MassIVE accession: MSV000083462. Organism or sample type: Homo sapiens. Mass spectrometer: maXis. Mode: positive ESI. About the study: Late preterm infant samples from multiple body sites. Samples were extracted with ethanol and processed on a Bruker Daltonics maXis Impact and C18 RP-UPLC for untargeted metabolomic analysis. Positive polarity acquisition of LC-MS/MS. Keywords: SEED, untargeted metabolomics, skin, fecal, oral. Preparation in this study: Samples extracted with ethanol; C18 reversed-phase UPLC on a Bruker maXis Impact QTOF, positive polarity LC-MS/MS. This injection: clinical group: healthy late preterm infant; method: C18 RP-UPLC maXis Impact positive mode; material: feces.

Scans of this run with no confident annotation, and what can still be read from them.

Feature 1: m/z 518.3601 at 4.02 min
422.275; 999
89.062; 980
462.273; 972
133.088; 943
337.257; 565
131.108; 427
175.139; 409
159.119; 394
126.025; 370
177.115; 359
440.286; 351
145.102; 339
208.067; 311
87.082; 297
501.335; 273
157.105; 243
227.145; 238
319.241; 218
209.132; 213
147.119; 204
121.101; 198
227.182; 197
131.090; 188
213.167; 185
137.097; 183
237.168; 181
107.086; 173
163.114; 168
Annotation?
Best ion formula, uncertain: C23H52NO11+. Class: Organooxygen compounds. This scan alone may not settle the call. Estimated probability 0.86.
Annotated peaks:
87.082 C5H11O+
89.062 C4H9O2+
107.086 C8H11+
121.101 C9H13+
131.108 C7H15O2+
133.088 C6H13O3+
137.097 C9H13O+
145.102 C11H13+
147.119 C11H15+
159.119 C12H15+
163.114 C11H15O+
209.132 C16H17+
213.167 C16H21+
227.145 C16H19O+
227.182 C17H23+
337.257 C17H37O6+
422.275 C20H40NO8+
440.286 C20H42NO9+
501.335 C23H49O11+

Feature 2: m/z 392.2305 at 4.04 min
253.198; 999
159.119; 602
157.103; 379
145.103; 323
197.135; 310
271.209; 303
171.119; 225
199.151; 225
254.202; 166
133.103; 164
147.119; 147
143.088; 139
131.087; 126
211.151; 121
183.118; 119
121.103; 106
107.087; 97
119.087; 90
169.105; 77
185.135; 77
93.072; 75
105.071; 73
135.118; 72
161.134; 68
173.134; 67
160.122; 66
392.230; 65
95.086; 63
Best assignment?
Best ion formula, uncertain: C22H34NO3S+. Another ion of the same compound would help confirm this. Estimated probability 0.66.
Annotated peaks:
93.072 C7H9+
95.086 C7H11+
105.071 C8H9+
107.087 C8H11+
119.087 C9H11+
121.103 C9H13+
131.087 C10H11+
133.103 C10H13+
135.118 C10H15+
145.103 C11H13+
157.103 C12H13+
161.134 C12H17+
169.105 C10H17S+
173.134 C13H17+
183.118 C14H15+
392.230 precursor

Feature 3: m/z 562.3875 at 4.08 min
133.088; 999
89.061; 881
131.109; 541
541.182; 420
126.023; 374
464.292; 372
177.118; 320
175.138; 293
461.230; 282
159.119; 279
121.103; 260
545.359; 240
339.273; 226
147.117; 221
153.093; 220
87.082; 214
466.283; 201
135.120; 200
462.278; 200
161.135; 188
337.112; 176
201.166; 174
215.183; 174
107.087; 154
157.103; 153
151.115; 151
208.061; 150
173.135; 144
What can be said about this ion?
Best ion formula, uncertain: C25H56NO12+. This scan alone may not settle the call. Estimated probability 0.74.
Annotated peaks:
87.082 C5H11O+
89.061 C4H9O2+
107.087 C8H11+
121.103 C9H13+
131.109 C7H15O2+
133.088 C6H13O3+
147.117 C11H15+
153.093 C9H13O2+
157.103 C12H13+
159.119 C12H15+
161.135 C12H17+
173.135 C13H17+
201.166 C15H21+
208.061 C10H10NO4+
215.183 C16H23+
464.292 C22H42NO9+
545.359 C25H53O12+

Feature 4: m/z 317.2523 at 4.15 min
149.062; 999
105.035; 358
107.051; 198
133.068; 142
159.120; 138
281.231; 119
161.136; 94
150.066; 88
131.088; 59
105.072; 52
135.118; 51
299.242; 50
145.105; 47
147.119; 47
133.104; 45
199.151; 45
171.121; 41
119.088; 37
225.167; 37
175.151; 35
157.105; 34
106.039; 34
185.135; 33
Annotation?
Best ion formula, uncertain: C21H33O2+. This scan alone may not settle the call. Estimated probability 0.78.
Annotated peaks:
105.035 C7H5O+
105.072 C8H9+
107.051 C7H7O+
131.088 C10H11+
133.104 C10H13+
135.118 C10H15+
147.119 C11H15+
149.062 C9H9O2+
199.151 C15H19+
281.231 C21H29+

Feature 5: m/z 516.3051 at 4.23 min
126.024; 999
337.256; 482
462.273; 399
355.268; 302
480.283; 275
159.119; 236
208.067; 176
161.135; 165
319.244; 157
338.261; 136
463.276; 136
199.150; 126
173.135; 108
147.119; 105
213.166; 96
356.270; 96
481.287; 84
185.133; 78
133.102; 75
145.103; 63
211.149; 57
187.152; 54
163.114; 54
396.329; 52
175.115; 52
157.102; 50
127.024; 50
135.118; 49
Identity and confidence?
[M+H]+ of C26H45NO7S; best candidate, uncertain: taurohyocholic acid, CC(CCC(=O)NCCS(=O)(=O)O)C1CCC2C3C(O)C(O)C4CC(O)CCC4(C)C3CCC12C. This scan alone may not settle the call. Estimated probability 0.69.
Annotated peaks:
126.024 C2H8NO3S+
133.102 C10H13+
135.118 C10H15+
145.103 C11H13+
147.119 C11H15+
157.102 C12H13+
161.135 C12H17+
185.133 C14H17+
187.152 C11H23S+
199.150 C15H19+
208.067 C7H14NO4S+
211.149 C16H19+
462.273 C26H40NO4S+
480.283 C26H42NO5S+
Ranked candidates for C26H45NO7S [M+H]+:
taurohyocholic acid, CC(CCC(=O)NCCS(=O)(=O)O)C1CCC2C3C(O)C(O)C4CC(O)CCC4(C)C3CCC12C, p=0.69
none of these, p=0.31

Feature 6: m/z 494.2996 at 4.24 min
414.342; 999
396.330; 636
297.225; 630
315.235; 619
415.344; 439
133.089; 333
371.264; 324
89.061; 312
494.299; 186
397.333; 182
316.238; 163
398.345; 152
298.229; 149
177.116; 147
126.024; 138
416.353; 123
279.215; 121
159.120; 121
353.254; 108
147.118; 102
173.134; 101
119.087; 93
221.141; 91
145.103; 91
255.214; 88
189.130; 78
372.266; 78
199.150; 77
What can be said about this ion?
Ion C27H44NO5S+, likely [M+H]+ of C27H43NO5S; structure open. This scan alone may not settle the call. Estimated probability 0.76.
Annotated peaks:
119.087 C9H11+
126.024 C2H8NO3S+
145.103 C11H13+
147.118 C11H15+
173.134 C13H17+
353.254 C21H37O2S+
396.330 C27H42NO+
398.345 C27H44NO+
414.342 C27H44NO2+
494.299 precursor

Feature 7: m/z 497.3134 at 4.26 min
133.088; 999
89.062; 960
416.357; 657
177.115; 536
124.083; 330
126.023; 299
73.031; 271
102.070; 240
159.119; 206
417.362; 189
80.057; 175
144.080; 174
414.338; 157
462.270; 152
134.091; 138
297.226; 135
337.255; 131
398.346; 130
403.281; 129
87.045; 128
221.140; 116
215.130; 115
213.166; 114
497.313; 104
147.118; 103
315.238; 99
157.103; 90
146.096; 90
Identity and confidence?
Best ion formula, uncertain: C27H45O8+. This scan alone may not settle the call. Estimated probability 0.73.
Annotated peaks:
87.045 C4H7O2+
147.118 C11H15+
157.103 C12H13+
159.119 C12H15+
213.166 C16H21+
215.130 C11H19O4+
337.255 C24H33O+
497.313 precursor

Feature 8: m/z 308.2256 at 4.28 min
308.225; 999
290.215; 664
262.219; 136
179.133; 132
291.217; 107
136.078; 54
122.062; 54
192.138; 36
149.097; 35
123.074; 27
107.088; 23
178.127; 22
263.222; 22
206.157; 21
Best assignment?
Ion C18H30NO3+, likely [M+H]+ of C18H29NO3; structure open. This scan alone may not settle the call. Estimated probability 0.78.
Annotated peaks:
122.062 C7H8NO+
136.078 C8H10NO+
149.097 C10H13O+
192.138 C12H18NO+
262.219 C17H28NO+
290.215 C18H28NO2+
308.225 precursor

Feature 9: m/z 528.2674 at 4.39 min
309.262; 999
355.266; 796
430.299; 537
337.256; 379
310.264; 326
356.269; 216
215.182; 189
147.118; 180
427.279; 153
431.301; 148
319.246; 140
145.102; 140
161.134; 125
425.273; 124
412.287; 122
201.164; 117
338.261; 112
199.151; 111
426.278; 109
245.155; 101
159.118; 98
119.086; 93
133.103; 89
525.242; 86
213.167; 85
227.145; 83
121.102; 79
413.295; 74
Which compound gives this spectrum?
Ion C26H42NO8S+, likely [M+H]+ of C26H41NO8S; structure open. Estimated probability 0.80.
Annotated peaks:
119.086 C9H11+
121.102 C9H13+
133.103 C10H13+
145.102 C11H13+
147.118 C11H15+
159.118 C12H15+
161.134 C12H17+
201.164 C15H21+
245.155 C16H21O2+
412.287 C23H42NO3S+
413.295 C23H41O6+
425.273 C24H41O4S+
430.299 C26H40NO4+
Ranked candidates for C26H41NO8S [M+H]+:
CC(CCC(=O)NCC(=O)O)C1CCC2C3CCC4CC(OS(=O)(=O)O)CCC4(C)C3CC(=O)C12C (in silico), p=0.12
none of these, p=0.88

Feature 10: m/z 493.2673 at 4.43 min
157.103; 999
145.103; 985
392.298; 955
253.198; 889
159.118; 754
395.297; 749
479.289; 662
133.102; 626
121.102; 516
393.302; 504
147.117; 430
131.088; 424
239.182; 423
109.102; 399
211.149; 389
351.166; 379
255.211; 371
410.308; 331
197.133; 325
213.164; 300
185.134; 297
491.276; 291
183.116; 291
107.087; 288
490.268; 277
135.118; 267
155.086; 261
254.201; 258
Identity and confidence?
Best ion formula, uncertain: C24H37N4O7+. This spectrum alone may not be enough to confirm it. Estimated probability 0.53.
Annotated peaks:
107.087 C8H11+
109.102 C8H13+
121.102 C9H13+
133.102 C10H13+
135.118 C10H15+
145.103 C11H13+
147.117 C11H15+
155.086 C12H11+
157.103 C12H13+
159.118 C12H15+
183.116 C14H15+
185.134 C14H17+
197.133 C15H17+
211.149 C16H19+
213.164 C16H21+
239.182 C18H23+
253.198 C19H25+
351.166 C16H23N4O5+

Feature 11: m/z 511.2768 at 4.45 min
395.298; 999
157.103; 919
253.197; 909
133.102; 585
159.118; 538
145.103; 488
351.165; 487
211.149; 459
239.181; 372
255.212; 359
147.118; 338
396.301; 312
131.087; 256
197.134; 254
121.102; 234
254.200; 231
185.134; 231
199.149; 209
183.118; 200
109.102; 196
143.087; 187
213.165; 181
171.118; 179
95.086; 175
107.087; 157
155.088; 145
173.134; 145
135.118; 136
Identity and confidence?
Best ion formula, uncertain: C27H43O7S+. This scan alone may not settle the call. Estimated probability 0.67.
Annotated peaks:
95.086 C7H11+
107.087 C8H11+
109.102 C8H13+
121.102 C9H13+
131.087 C10H11+
133.102 C10H13+
135.118 C10H15+
143.087 C11H11+
145.103 C11H13+
147.118 C11H15+
155.088 C12H11+
157.103 C12H13+
159.118 C12H15+
171.118 C13H15+
173.134 C13H17+
183.118 C14H15+
185.134 C14H17+
197.134 C15H17+
199.149 C15H19+
211.149 C16H19+
213.165 C16H21+
255.212 C19H27+
351.165 C19H27O4S+
395.298 C24H43O2S+

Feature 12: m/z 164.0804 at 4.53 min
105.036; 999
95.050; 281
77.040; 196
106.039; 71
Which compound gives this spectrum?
Best ion formula, uncertain: C10H11O2+. What was isolated is the M+1 isotope of that ion. Estimated probability 0.79.

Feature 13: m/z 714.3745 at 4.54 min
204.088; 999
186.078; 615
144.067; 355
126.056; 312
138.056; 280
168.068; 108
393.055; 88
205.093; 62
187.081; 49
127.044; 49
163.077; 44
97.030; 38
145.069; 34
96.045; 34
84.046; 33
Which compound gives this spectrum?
Ion C35H56NO14+, likely [M+H]+ of C35H55NO14; structure open. Estimated probability 0.85.
Annotated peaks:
126.056 C6H8NO2+
138.056 C7H8NO2+
144.067 C6H10NO3+
163.077 C10H11O2+
168.068 C8H10NO3+
186.078 C8H12NO4+
204.088 C8H14NO5+

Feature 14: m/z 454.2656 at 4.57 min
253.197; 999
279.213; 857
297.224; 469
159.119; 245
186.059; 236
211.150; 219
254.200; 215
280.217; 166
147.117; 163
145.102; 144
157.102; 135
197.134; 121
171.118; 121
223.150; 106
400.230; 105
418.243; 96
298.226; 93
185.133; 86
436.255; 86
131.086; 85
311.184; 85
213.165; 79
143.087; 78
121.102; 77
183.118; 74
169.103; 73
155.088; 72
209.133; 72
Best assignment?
Best ion formula, uncertain: C24H40NO5S+. This scan alone may not settle the call. Estimated probability 0.69.
Annotated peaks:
121.102 C9H13+
131.086 C10H11+
143.087 C11H11+
145.102 C11H13+
147.117 C11H15+
157.102 C12H13+
159.119 C12H15+
169.103 C13H13+
171.118 C13H15+
183.118 C14H15+
185.133 C14H17+
186.059 C8H12NO2S+
197.134 C15H17+
209.133 C16H17+
211.150 C16H19+
213.165 C16H21+
400.230 C24H34NO2S+
418.243 C24H36NO3S+
436.255 C24H38NO4S+

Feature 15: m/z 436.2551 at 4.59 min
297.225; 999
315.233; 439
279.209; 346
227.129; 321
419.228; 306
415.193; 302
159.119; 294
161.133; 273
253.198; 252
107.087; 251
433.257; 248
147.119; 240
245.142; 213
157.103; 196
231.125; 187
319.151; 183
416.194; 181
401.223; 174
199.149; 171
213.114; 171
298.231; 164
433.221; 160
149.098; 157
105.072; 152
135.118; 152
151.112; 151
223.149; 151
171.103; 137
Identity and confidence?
Composition C20H38NO9+; not identified further. This scan alone may not settle the call. Estimated probability 0.93.
Annotated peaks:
107.087 C8H11+
135.118 C10H15+
147.119 C11H15+
149.098 C10H13O+
151.112 C10H15O+
157.103 C12H13+
159.119 C12H15+
161.133 C12H17+
171.103 C9H15O3+
199.149 C15H19+
213.114 C11H17O4+
223.149 C17H19+
227.129 C12H19O4+
231.125 C11H19O5+
245.142 C12H21O5+
253.198 C19H25+
401.223 C20H33O8+
419.228 C20H35O9+

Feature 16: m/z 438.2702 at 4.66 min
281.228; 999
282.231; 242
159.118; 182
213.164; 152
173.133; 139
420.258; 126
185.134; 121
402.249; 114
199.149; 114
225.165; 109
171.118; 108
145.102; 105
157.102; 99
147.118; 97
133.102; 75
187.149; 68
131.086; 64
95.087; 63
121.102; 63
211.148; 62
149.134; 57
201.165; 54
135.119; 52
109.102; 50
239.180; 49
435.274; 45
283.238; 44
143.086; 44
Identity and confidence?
Ion C24H40NO4S+, likely [M+H]+ of C24H39NO4S; structure open. This scan alone may not settle the call. Estimated probability 0.73.
Annotated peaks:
95.087 C7H11+
109.102 C8H13+
121.102 C9H13+
131.086 C10H11+
133.102 C10H13+
135.119 C10H15+
143.086 C11H11+
145.102 C11H13+
147.118 C11H15+
149.134 C11H17+
157.102 C12H13+
159.118 C12H15+
171.118 C13H15+
173.133 C13H17+
185.134 C14H17+
187.149 C14H19+
199.149 C15H19+
201.165 C15H21+
211.148 C16H19+
213.164 C16H21+
225.165 C17H21+
239.180 C18H23+
402.249 C24H36NO2S+
420.258 C24H38NO3S+

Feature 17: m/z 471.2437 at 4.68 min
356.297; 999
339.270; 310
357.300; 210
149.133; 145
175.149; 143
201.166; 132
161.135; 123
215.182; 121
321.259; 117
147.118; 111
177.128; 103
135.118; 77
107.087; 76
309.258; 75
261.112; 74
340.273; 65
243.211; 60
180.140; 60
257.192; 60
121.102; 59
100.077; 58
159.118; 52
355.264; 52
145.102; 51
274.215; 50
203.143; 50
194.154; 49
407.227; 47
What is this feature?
Best ion formula, uncertain: C24H39O7S+.

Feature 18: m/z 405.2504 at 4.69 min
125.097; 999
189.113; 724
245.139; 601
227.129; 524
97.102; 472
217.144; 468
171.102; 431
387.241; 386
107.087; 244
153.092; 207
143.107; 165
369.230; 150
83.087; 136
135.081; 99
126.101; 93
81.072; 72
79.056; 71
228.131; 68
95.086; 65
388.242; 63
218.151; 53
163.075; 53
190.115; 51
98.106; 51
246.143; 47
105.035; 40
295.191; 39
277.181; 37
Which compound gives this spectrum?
Best ion formula, uncertain: C20H37O8+.
Annotated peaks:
79.056 C6H7+
81.072 C6H9+
83.087 C6H11+
95.086 C7H11+
97.102 C7H13+
107.087 C8H11+
125.097 C8H13O+
135.081 C9H11O+
143.107 C8H15O2+
153.092 C9H13O2+
163.075 C10H11O2+
171.102 C9H15O3+
189.113 C9H17O4+
217.144 C11H21O4+
227.129 C12H19O4+
245.139 C12H21O5+
369.230 C20H33O6+
387.241 C20H35O7+

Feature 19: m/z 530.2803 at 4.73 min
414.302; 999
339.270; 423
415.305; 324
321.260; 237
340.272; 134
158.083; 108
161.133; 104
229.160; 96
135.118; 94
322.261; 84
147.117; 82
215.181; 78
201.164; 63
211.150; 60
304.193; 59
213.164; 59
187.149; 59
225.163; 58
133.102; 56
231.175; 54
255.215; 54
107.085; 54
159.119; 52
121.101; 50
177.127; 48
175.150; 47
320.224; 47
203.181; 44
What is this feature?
[M+H]+ of C26H43NO8S; best candidate, uncertain: glycodeoxycholic acid 3-sulfate, CC(CCC(=O)NCC(=O)O)C1CCC2C3CCC4CC(OS(=O)(=O)O)CCC4(C)C3CC(O)C12C. Estimated probability 0.56.
Annotated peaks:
107.085 C8H11+
121.101 C9H13+
133.102 C10H13+
135.118 C10H15+
147.117 C11H15+
158.083 C7H12NO3+
161.133 C12H17+
175.150 C13H19+
177.127 C12H17O+
187.149 C14H19+
201.164 C15H21+
203.181 C15H23+
211.150 C16H19+
213.164 C16H21+
215.181 C16H23+
225.163 C17H21+
229.160 C16H21O+
231.175 C16H23O+
414.302 C23H44NO3S+
Ranked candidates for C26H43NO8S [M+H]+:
glycodeoxycholic acid 3-sulfate, CC(CCC(=O)NCC(=O)O)C1CCC2C3CCC4CC(OS(=O)(=O)O)CCC4(C)C3CC(O)C12C, p=0.56
CC(CCC(=O)NCC(=O)O)C1CCC2C3C(O)CC4CC(OS(=O)(=O)O)CCC4(C)C3CCC12C, p=0.09
glycochenodeoxycholic acid 7-sulfate, CC(CCC(=O)NCC(=O)O)C1CCC2C3C(OS(=O)(=O)O)CC4CC(O)CCC4(C)C3CCC12C, p=0.05
none of these, p=0.30
